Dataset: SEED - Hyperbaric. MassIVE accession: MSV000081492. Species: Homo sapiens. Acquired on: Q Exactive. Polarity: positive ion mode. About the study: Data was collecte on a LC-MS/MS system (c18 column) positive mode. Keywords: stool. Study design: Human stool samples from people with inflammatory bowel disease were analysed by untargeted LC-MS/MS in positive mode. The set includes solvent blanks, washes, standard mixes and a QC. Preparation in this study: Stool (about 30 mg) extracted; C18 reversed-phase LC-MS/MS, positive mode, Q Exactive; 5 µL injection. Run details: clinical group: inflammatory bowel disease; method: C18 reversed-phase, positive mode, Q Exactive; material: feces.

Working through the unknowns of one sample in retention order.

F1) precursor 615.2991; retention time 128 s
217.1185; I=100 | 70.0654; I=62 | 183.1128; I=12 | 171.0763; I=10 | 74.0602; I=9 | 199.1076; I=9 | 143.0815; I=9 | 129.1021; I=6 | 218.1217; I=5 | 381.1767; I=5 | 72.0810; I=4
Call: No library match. No formula scored well. By mass alone: 171.0763 C7H11N2O3+, 143.0815 C6H11N2O2+, 129.1021 C6H13N2O+, 74.0602 C3H8NO+, 70.0654 C4H8N+.

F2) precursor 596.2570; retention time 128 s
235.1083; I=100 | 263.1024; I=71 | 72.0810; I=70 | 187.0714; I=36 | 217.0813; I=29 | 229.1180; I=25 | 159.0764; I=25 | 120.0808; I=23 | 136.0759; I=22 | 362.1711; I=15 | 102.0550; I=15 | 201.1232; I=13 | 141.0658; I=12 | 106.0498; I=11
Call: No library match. Ranked ion formulas (unconfirmed): C29H39N3NaO9+ 0.11. By mass alone: 159.0764 C6H11N2O3+, 141.0658 C6H9N2O2+, 136.0759 C8H10NO+, 120.0808 C8H10N+, 106.0498 C3H8NO3+, 102.0550 C4H8NO2+, 72.0810 C4H10N+.

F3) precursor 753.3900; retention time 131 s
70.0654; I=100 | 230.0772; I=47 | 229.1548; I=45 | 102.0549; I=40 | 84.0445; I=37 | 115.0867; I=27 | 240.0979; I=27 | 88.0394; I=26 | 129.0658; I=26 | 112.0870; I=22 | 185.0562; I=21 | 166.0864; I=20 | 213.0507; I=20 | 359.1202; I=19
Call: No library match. No formula scored well. By mass alone: 129.0658 C5H9N2O2+, 115.0867 C5H11N2O+, 112.0870 C5H10N3+, 102.0549 C4H8NO2+, 88.0394 C3H6NO2+, 84.0445 C4H6NO+, 70.0654 C4H8N+.

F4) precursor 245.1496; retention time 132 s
86.0964; I=100 = C5H12N+ | 130.0498; I=73 = C5H8NO3+ | 129.0658; I=24 = C5H9N2O2+ | 147.0763; I=23 = C5H11N2O3+ (C6H10O lost) | 84.0445; I=17 = C4H6NO+ | 116.1069; I=10 = C6H14NO+ | 83.0605; I=10 = C4H7N2+ | 71.0858; I=7 = C5H11+ | 99.0804; I=6 = C6H11O+ | 101.0709; I=5 = C4H9N2O+ | 132.1018; I=4 = C6H14NO2+
Call: [M+H]+ of C11H20N2O4; best candidate, uncertain: isocaproylglutamine, CC(C)CCC(=O)NC(CCC(N)=O)C(=O)O.
Ranked candidates for C11H20N2O4 [M+H]+: isocaproylglutamine, CC(C)CCC(=O)NC(CCC(N)=O)C(=O)O 0.58; hexanoylglutamine, CCCCCC(=O)NC(CCC(N)=O)C(=O)O 0.17; other 0.25

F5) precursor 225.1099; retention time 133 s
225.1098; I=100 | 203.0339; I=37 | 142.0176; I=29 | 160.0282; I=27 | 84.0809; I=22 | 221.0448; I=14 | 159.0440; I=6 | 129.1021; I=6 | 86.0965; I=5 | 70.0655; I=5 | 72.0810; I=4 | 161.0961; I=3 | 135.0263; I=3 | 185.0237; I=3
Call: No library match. No formula scored well. By mass alone: 129.1021 C6H13N2O+, 86.0965 C5H12N+, 84.0809 C5H10N+, 72.0810 C4H10N+, 70.0655 C4H8N+.

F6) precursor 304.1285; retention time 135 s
130.0651; I=100 = C9H8N+ indolylmethyl (quinolinium) | 147.0764; I=18 = C5H11N2O3+ (*NC(CCC(N)=O)C(=O)O) | 130.0507; I=17 = C5H8NO3+ (*C(CCC(N)=O)C(=O)O) | 129.0658; I=14 = C5H9N2O2+ | 158.0601; I=12 = C10H8NO+ (*C(=O)Cc1c[nH]c2ccccc12) | 159.0917; I=11 = C10H11N2+ | 287.1387; I=6 | 175.0867; I=6 = C10H11N2O+ (*NC(=O)Cc1c[nH]c2ccccc12) | 131.0686; I=6 | 84.0445; I=5 = C4H6NO+ | 144.0808; I=5 = C10H10N+ | 241.0971; I=4 = C14H13N2O2+ (CH5NO2 lost) | 72.0810; I=4 = C4H10N+
Call: [M+H]+ of C15H17N3O4, probably indol-3-ylacetylglutamine, NC(=O)CCC(NC(=O)Cc1c[nH]c2ccccc12)C(=O)O. Class: Carboxylic acids and derivatives.
Ranked candidates for C15H17N3O4 [M+H]+: indol-3-ylacetylglutamine, NC(=O)CCC(NC(=O)Cc1c[nH]c2ccccc12)C(=O)O 0.71; other 0.29

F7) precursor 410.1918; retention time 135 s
201.1233; I=100 = C9H17N2O3+ | 86.0965; I=51 = C5H12N+ | 70.0654; I=28 = C4H8N+ | 129.1022; I=27 = C6H13N2O+ | 136.0757; I=24 = C8H10NO+ | 84.0809; I=23 = C5H10N+ | 182.0812; I=18 = C9H12NO3+ | 84.0445; I=16 = C4H6NO+ | 72.0810; I=15 = C4H10N+ | 229.1186; I=14 = C10H17N2O4+ | 165.0546; I=10 = C9H9O3+ | 102.0549; I=9 = C4H8NO2+ | 183.1125; I=9 = C9H15N2O2+ | 116.0706; I=9 = C5H10NO2+
Call: Tentatively Asp-Ile-Tyr, CCC(C)C(NC(=O)C(N)CC(=O)O)C(=O)NC(Cc1ccc(O)cc1)C(=O)O or a related isomer (C19H27N3O7, [M+H]+). Class: Polypeptides.
Ranked candidates for C19H27N3O7 [M+H]+: Asp-Ile-Tyr, CCC(C)C(NC(=O)C(N)CC(=O)O)C(=O)NC(Cc1ccc(O)cc1)C(=O)O 0.32; Asp-Leu-Tyr, CC(C)CC(NC(=O)C(N)CC(=O)O)C(=O)NC(Cc1ccc(O)cc1)C(=O)O 0.08; other 0.60

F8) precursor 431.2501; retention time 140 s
70.0654; I=100 = C4H8N+ | 86.0965; I=52 = C5H12N+ | 171.1128; I=42 = C8H15N2O2+ | 74.0603; I=38 = C3H8NO+ | 199.1077; I=37 = C9H15N2O3+ | 72.0810; I=34 = C4H10N+ | 233.1497; I=27 = C10H21N2O4+ | 136.0757; I=23 = C8H10NO+ | 431.2505; I=22 = C19H35N4O7+ precursor | 129.1022; I=19 = C6H13N2O+ | 84.0809; I=17 = C5H10N+ | 215.1393; I=17 = C10H19N2O3+ | 201.0870; I=16 = C8H13N2O4+ | 132.1018; I=14 = C6H14NO2+
Call: C19H35N4O7+; most likely C19H34N4O7 as [M+H]+. No structure assigned.
Ranked candidates for C19H34N4O7 [M+H]+: CCC(C)C(NC(=O)C(NC(=O)C1CCCN1C(=O)C(N)C(C)O)C(C)O)C(=O)O (in silico) 0.07; CC(C)CC(NC(=O)C(NC(=O)C1CCCN1C(=O)C(N)C(C)O)C(C)O)C(=O)O (in silico) 0.06; other 0.87

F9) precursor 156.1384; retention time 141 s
156.1385; I=100 = C9H18NO+ precursor | 110.0714; I=26 | 86.0966; I=25 = C5H12N+ (C4H6O lost) | 111.1167; I=14 = C8H15+ (CH3NO lost) | 114.0916; I=13 = C6H12NO+ (C3H6 lost) | 81.0701; I=10 = C6H9+ (C3H9NO lost) | 69.0702; I=9 = C5H9+ (C4H9NO lost) | 58.0655; I=9 = C3H8N+ (C6H10O lost) | 57.0703; I=8 = C4H9+ (C5H9NO lost) | 109.0648; I=7 | 137.0599; I=7 | 100.0759; I=6 = C5H10NO+ (C4H8 lost) | 56.9652; I=5 | 71.0860; I=5 = C5H11+ (C4H7NO lost)
Call: Ion formula C9H18NO+; adduct and structure open.

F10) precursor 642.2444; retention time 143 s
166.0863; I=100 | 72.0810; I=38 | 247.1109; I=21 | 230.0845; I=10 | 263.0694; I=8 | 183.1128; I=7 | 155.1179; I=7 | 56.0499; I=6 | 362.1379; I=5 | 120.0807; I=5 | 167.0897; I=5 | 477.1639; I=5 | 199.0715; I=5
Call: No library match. Ranked ion formulas (unconfirmed): C35H36N3O9+ 0.12. By mass alone: 155.1179 C8H15N2O+, 72.0810 C4H10N+, 56.0499 C3H6N+.

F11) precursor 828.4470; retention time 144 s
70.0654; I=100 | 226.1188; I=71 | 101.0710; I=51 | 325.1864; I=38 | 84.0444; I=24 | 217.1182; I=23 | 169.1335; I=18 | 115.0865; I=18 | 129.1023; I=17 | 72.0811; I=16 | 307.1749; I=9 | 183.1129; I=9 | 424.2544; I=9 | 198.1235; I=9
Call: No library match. No formula scored well. By mass alone: 169.1335 C9H17N2O+, 129.1023 C6H13N2O+, 115.0865 C5H11N2O+, 101.0710 C4H9N2O+, 84.0444 C4H6NO+, 72.0811 C4H10N+, 70.0654 C4H8N+.

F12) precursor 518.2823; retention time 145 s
201.1233; I=100 = C9H17N2O3+ | 229.1184; I=62 = C10H17N2O4+ | 86.0965; I=50 = C5H12N+ | 141.0658; I=37 = C6H9N2O2+ | 102.0549; I=37 = C4H8NO2+ | 173.0922; I=30 = C7H13N2O3+ | 219.1340; I=29 = C9H19N2O4+ | 270.1083; I=27 = C11H16N3O5+ | 72.0810; I=20 = C4H10N+ | 300.1546; I=19 = C13H22N3O5+ | 70.0654; I=19 = C4H8N+ | 74.0603; I=19 = C3H8NO+ | 288.1182; I=16 = C11H18N3O6+ | 272.1592; I=16
Call: C22H40N5O9+; most likely C22H39N5O9 as [M+H]+. No structure assigned.
Ranked candidates for C22H39N5O9 [M+H]+: CC(C)CC(N)C(=O)NCC(=O)NC(CCC(=O)O)C(=O)NC(CO)C(=O)NC(CC(C)C)C(=O)O 0.06; CCC(C)C(N)C(=O)NC(CC(=O)O)C(=O)NC(C)C(=O)NC(C(=O)NC(C(=O)O)C(C)C)C(C)O (in silico) 0.06; other 0.88

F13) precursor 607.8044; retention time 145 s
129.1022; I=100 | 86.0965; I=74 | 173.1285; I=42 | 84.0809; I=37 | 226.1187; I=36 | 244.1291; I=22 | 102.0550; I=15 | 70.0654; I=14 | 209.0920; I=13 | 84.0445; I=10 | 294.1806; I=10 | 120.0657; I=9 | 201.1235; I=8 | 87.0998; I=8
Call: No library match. No formula scored well. By mass alone: 173.1285 C8H17N2O2+, 129.1022 C6H13N2O+, 120.0657 C4H10NO3+, 102.0550 C4H8NO2+, 86.0965 C5H12N+, 84.0809 C5H10N+, 84.0445 C4H6NO+, 70.0654 C4H8N+.

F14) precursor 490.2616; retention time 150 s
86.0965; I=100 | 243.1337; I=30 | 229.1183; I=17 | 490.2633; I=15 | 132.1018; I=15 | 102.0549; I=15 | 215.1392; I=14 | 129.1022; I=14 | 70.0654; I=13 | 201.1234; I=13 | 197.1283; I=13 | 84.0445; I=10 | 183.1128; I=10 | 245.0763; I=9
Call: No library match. No formula scored well. By mass alone: 132.1018 C6H14NO2+, 129.1022 C6H13N2O+, 102.0549 C4H8NO2+, 86.0965 C5H12N+, 84.0445 C4H6NO+, 70.0654 C4H8N+.

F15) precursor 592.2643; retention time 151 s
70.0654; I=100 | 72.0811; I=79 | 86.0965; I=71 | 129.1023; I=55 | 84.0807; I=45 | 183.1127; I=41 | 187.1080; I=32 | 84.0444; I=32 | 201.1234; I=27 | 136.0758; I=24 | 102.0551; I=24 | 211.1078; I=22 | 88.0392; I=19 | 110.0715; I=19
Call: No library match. Ranked ion formulas (unconfirmed): C32H38N3O8+ 0.13. By mass alone: 136.0758 C8H10NO+, 129.1023 C6H13N2O+, 110.0715 C5H8N3+, 102.0551 C4H8NO2+, 88.0392 C3H6NO2+, 86.0965 C5H12N+, 84.0807 C5H10N+, 84.0444 C4H6NO+, 72.0811 C4H10N+, 70.0654 C4H8N+.

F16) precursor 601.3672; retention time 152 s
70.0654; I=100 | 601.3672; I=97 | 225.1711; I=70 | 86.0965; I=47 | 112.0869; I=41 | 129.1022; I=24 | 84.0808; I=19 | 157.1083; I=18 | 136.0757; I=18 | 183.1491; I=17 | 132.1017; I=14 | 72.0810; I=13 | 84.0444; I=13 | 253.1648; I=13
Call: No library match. No formula scored well. By mass alone: 157.1083 C6H13N4O+, 136.0757 C8H10NO+, 132.1017 C6H14NO2+, 129.1022 C6H13N2O+, 112.0869 C5H10N3+, 86.0965 C5H12N+, 84.0808 C5H10N+, 84.0444 C4H6NO+, 72.0810 C4H10N+, 70.0654 C4H8N+.

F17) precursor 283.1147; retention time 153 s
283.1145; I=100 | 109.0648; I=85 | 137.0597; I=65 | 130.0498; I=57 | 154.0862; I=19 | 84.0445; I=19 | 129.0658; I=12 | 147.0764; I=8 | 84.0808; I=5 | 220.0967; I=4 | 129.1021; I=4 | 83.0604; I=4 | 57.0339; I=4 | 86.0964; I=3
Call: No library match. Ranked ion formulas (unconfirmed): C10H15N6O4+ 0.34. By mass alone: 154.0862 C8H12NO2+, 147.0764 C5H11N2O3+, 130.0498 C5H8NO3+, 129.0658 C5H9N2O2+, 109.0648 C7H9O+, 84.0808 C5H10N+, 84.0445 C4H6NO+.

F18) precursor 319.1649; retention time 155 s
85.0285; I=100 = C4H5O2+ | 130.0651; I=84 = C9H8N+ | 319.1649; I=78 = C17H23N2O4+ precursor | 176.0706; I=32 = C10H10NO2+ | 60.0812; I=17 = C3H10N+ | 260.0914; I=15 = C14H14NO4+ (C3H9N lost) | 144.1019; I=6 = C7H14NO2+ | 131.0684; I=4
Call: [M+H]+ of C17H22N2O4; best candidate, uncertain: C[N+](C)(C)CC(CC(=O)[O-])OC(=O)Cc1c[nH]c2ccccc12.
Ranked candidates for C17H22N2O4 [M+H]+: C[N+](C)(C)CC(CC(=O)[O-])OC(=O)Cc1c[nH]c2ccccc12 0.63; other 0.37

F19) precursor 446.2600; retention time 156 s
86.0965; I=100 = C5H12N+ | 72.0810; I=28 = C4H10N+ | 70.0654; I=22 = C4H8N+ | 110.0713; I=14 = C5H8N3+ | 129.1021; I=14 = C6H13N2O+ | 269.1606; I=13 = C12H21N4O3+ | 84.0808; I=13 = C5H10N+ | 173.1285; I=10 = C8H17N2O2+ | 297.1548; I=8 = C13H21N4O4+ | 202.0819; I=7 = C7H12N3O4+ | 184.0715; I=7 = C7H10N3O3+ | 84.0444; I=7 = C4H6NO+ | 155.1179; I=7 = C8H15N2O+ | 132.1019; I=6 = C6H14NO2+
Call: C19H36N5O7+; most likely C19H35N5O7 as [M+H]+. No structure assigned. Class: Polypeptides.

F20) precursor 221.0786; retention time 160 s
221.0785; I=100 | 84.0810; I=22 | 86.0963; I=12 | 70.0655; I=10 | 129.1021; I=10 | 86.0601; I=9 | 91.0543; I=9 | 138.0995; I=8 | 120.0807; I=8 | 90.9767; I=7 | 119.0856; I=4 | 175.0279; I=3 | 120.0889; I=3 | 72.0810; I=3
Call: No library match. No formula scored well. By mass alone: 129.1021 C6H13N2O+, 119.0856 C9H11+, 91.0543 C7H7+, 86.0963 C5H12N+, 86.0601 C4H8NO+, 84.0810 C5H10N+, 72.0810 C4H10N+, 70.0655 C4H8N+.

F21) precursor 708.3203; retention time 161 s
86.0965; I=100 = C5H12N+ | 102.0549; I=69 = C4H8NO2+ | 171.1128; I=55 = C8H15N2O2+ | 84.0445; I=40 = C4H6NO+ | 187.0713; I=39 = C7H11N2O4+ | 120.0808; I=36 = C8H10N+ | 70.0654; I=31 = C4H8N+ | 136.0757; I=22 = C8H10NO+ | 300.1549; I=20 = C13H22N3O5+ | 259.0920; I=20 = C10H15N2O6+ | 316.1137; I=20 = C12H18N3O7+ | 159.0763; I=19 = C6H11N2O3+ | 166.0863; I=19 = C9H12NO2+ | 241.0816; I=17 = C10H13N2O5+
Call: Tentatively CC(C)CC(N)C(=O)NCC(=O)NC(CCC(=O)O)C(=O)NC(CCC(=O)O)C(=O)NC(CC(N)=O)C(=O)NC(Cc1ccccc1)C(=O)O or a related isomer (C31H45N7O12, [M+H]+).

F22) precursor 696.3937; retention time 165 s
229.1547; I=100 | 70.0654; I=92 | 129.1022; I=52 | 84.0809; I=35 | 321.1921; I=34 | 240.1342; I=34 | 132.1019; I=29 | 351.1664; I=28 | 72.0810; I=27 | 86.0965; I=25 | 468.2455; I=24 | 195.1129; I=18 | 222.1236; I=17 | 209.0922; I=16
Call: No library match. No formula scored well. By mass alone: 132.1019 C6H14NO2+, 129.1022 C6H13N2O+, 86.0965 C5H12N+, 84.0809 C5H10N+, 72.0810 C4H10N+, 70.0654 C4H8N+.

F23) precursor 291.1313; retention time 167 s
291.1311; I=100 = C13H20N2NaO4+ precursor | 169.0585; I=15 = C5H10N2NaO3+ | 86.0965; I=12 = C5H12N+ | 274.1050; I=12 = C13H17NNaO4+ (NH3 lost) | 152.0319; I=11 = C5H7NNaO3+ | 84.0809; I=11 = C5H10N+ | 151.0478; I=10 = C5H8N2NaO2+ | 129.1022; I=8 = C6H13N2O+ | 70.0654; I=8 = C4H8N+ | 72.0811; I=5 = C4H10N+ | 123.0527; I=3 = C4H8N2NaO+ | 120.0809; I=3 = C8H10N+ | 201.1229; I=3 = C9H17N2O3+ (C4H3NaO lost) | 202.0862; I=3 = C12H12NO2+ (CH8NNaO2 lost)
Call: C13H20N2NaO4+; most likely C13H20N2O4 as [M+Na]+. No structure assigned. Class: Carboxylic acids and derivatives.

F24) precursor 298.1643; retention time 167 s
85.0285; I=100 = C4H5O2+ | 298.1644; I=51 = C15H24NO5+ precursor | 60.0812; I=15 = C3H10N+ | 109.0648; I=14 = C7H9O+ | 155.0703; I=11 = C8H11O3+ | 239.0915; I=7 = C12H15O5+ (C3H9N lost) | 86.0965; I=6 = C5H12N+ | 144.1020; I=5 = C7H14NO2+ | 84.0809; I=4 = C5H10N+
Call: Ion formula C15H24NO5+; adduct and structure open. This scan alone may not settle the call.

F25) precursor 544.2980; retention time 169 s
203.1025; I=100 = C8H15N2O4+ | 70.0654; I=67 = C4H8N+ | 86.0965; I=48 = C5H12N+ | 201.1232; I=33 = C9H17N2O3+ | 229.1183; I=23 = C10H17N2O4+ | 72.0810; I=11 = C4H10N+ | 129.1022; I=10 = C6H13N2O+ | 84.0808; I=8 = C5H10N+ | 120.0807; I=6 = C8H10N+ | 84.0445; I=5 = C4H6NO+ | 204.1063; I=4
Call: Ion formula probably C24H42N5O9+.

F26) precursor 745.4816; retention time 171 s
157.1337; I=100 = C8H17N2O+ | 185.1285; I=79 = C9H17N2O2+ | 86.0965; I=64 = C5H12N+ | 189.1234; I=61 = C8H17N2O3+ | 373.2443; I=47 | 143.1178; I=20 = C7H15N2O+ | 242.1499; I=16 = C11H20N3O3+ | 132.1019; I=12 = C6H14NO2+ | 70.0654; I=12 = C4H8N+ | 355.2341; I=11 | 129.1022; I=6 = C6H13N2O+ | 171.1125; I=6 = C8H15N2O2+ | 312.1905; I=5 | 84.0809; I=5 = C5H10N+
Call: Ion formula probably C34H65N8O10+. Another ion of the same compound would help confirm this.

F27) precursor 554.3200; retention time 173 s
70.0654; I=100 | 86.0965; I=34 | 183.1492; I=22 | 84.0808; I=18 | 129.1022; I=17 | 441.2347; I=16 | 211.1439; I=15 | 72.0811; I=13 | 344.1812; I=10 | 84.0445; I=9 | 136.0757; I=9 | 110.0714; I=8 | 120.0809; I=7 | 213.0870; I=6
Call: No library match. Ranked ion formulas (unconfirmed): C29H45N3NaO6+ 0.09. By mass alone: 136.0757 C8H10NO+, 129.1022 C6H13N2O+, 120.0809 C8H10N+, 110.0714 C5H8N3+, 86.0965 C5H12N+, 84.0808 C5H10N+, 84.0445 C4H6NO+, 72.0811 C4H10N+, 70.0654 C4H8N+.

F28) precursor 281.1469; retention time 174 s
281.1467; I=100 = C12H22N2NaO4+ precursor | 169.0583; I=18 = C5H10N2NaO3+ | 152.0318; I=14 = C5H7NNaO3+ | 151.0478; I=12 = C5H8N2NaO2+ | 264.1202; I=11 = C12H19NNaO4+ (NH3 lost) | 110.0712; I=5 | 84.0809; I=4 = C5H10N+ | 86.0964; I=3 = C5H12N+ | 156.0766; I=3 | 129.1021; I=2 = C6H13N2O+ | 123.0527; I=2 = C4H8N2NaO+ | 120.0808; I=2 = C8H10N+ | 70.0654; I=2 = C4H8N+ | 72.0811; I=2 = C4H10N+
Call: Likely Gln-C7:0, CCCCCCC(=O)NC(CCC(N)=O)C(=O)O or a close isomer (C12H22N2O4, [M+Na]+). Class: Carboxylic acids and derivatives.
Ranked candidates for C12H22N2O4 [M+Na]+: Gln-C7:0, CCCCCCC(=O)NC(CCC(N)=O)C(=O)O 0.36; other 0.64

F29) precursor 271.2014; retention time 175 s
84.0809; I=100 = C5H10N+ | 208.1697; I=32 = C13H22NO+ (CH5NO2 lost) | 85.0285; I=21 = C4H5O2+ | 271.2014; I=20 = C14H27N2O3+ precursor | 130.0499; I=17 = C5H8NO3+ | 130.0863; I=16 = C6H12NO2+ | 120.0808; I=14 = C8H10N+ | 110.0713; I=13 | 147.0764; I=10 = C5H11N2O3+ | 129.1022; I=9 = C6H13N2O+ | 129.0658; I=8 = C5H9N2O2+ | 147.1129; I=8 = C6H15N2O2+ | 97.1012; I=8 = C7H13+ | 70.0655; I=7 = C4H8N+
Call: Ion formula probably C14H27N2O3+.
